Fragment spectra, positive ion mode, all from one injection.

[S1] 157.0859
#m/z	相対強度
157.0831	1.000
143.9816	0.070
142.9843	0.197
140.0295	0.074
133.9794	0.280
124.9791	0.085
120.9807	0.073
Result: Reads as inorganic or metal-containing ion. Estimated probability 0.80. Retention 4.9 min.

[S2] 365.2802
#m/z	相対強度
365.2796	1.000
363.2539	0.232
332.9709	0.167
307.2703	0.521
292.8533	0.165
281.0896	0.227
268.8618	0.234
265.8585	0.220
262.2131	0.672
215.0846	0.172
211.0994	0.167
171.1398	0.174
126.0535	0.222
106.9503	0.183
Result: Best ion formula, uncertain: C19H38N2NaO3+. This scan alone may not settle the call. Retention 4.7 min.

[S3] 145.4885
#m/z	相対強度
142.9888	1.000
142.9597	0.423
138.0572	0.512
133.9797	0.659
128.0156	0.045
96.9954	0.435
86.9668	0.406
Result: Reads as inorganic or metal-containing ion. This scan alone may not settle the call. Estimated probability 0.67. Retention 5.0 min.

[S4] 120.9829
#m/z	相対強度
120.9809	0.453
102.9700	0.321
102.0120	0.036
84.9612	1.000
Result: Reads as inorganic or metal-containing ion. This scan alone may not settle the call. Estimated probability 0.78. Retention 4.8 min.

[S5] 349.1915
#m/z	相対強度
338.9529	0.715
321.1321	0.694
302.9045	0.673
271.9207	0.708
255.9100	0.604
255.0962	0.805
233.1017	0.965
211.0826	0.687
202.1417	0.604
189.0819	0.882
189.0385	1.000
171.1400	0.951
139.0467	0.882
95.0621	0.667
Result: Low-mass fragments fit 171.1400 C10H19O2+, 95.0621 C5H7N2+. Retention 4.8 min.

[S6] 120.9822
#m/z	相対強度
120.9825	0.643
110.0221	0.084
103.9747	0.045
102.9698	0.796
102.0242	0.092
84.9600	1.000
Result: Reads as inorganic or metal-containing ion. This scan alone may not settle the call. Estimated probability 0.76. Retention 4.9 min.

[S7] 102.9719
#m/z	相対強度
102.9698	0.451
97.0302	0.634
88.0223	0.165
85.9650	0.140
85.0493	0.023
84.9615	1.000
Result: Reads as inorganic or metal-containing ion. This scan alone may not settle the call. Estimated probability 0.73. Retention 5.1 min.

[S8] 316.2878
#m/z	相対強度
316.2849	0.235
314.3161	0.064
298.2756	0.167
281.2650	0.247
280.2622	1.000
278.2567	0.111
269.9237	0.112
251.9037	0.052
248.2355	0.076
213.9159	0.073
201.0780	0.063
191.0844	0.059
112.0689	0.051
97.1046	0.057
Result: Best ion formula, uncertain: C18H38NO3+. Estimated probability 0.82. Retention 4.8 min.
Structure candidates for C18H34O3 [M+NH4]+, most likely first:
  FA 18:1+1O, CCCCCCCCC1OC1CCCCCCCC(=O)O: 10%
  none of these: 90%
Assigned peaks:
  248.2355: C17H30N+ (loss of CH8O3)
  280.2622: C18H34NO+ (loss of 2 H2O)
  298.2756: C18H36NO2+ (loss of H2O)
  316.2849: C18H38NO3+ (precursor)

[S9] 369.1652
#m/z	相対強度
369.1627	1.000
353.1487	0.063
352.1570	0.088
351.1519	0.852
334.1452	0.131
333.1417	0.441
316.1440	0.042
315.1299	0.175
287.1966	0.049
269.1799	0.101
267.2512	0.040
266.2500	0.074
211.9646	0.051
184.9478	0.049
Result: Mass differences fit H2O to 351.1519, 2 H2O to 333.1417. Retention 4.9 min.

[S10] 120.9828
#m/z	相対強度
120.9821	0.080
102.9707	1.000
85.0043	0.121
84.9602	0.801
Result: Reads as inorganic or metal-containing ion. This scan alone may not settle the call. Estimated probability 0.78. Retention 4.6 min.

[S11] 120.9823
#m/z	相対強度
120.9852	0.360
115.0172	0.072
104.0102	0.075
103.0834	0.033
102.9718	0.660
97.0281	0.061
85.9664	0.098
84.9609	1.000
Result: Reads as inorganic or metal-containing ion. This scan alone may not settle the call. Estimated probability 0.63. Retention 4.7 min.

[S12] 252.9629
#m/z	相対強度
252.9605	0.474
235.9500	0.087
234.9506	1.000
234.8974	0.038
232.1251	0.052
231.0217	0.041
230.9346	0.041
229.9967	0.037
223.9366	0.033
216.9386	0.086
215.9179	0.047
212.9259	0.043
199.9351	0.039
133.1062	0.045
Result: Reads as inorganic or metal-containing ion. Estimated probability 0.80. Retention 4.9 min.

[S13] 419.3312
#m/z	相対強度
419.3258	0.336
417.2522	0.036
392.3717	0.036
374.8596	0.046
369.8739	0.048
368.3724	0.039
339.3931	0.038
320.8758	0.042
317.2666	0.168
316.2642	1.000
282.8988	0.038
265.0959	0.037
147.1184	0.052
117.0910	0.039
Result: Candidate ion formulas, none certain: C23H48O4P+ (score 0.15, explains 41%). Retention 5.1 min.

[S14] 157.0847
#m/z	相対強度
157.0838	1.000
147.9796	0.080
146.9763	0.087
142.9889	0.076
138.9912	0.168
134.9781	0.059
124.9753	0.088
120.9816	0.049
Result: Reads as inorganic or metal-containing ion. This scan alone may not settle the call. Estimated probability 0.71. Retention 4.7 min.

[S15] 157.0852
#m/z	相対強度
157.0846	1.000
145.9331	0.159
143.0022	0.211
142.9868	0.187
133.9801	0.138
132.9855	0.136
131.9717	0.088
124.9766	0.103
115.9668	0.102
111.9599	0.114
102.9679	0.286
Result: Reads as inorganic or metal-containing ion. This scan alone may not settle the call. Estimated probability 0.67. Retention 5.0 min.

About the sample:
Source: Homo sapiens
Instrument: maXis
Extract: ethanol-water 1:1
Method: C18 reverse phase, ESI positive, maXis
Material: facial skin swab
Clinical group: healthy
Title: Shiseido skin samples
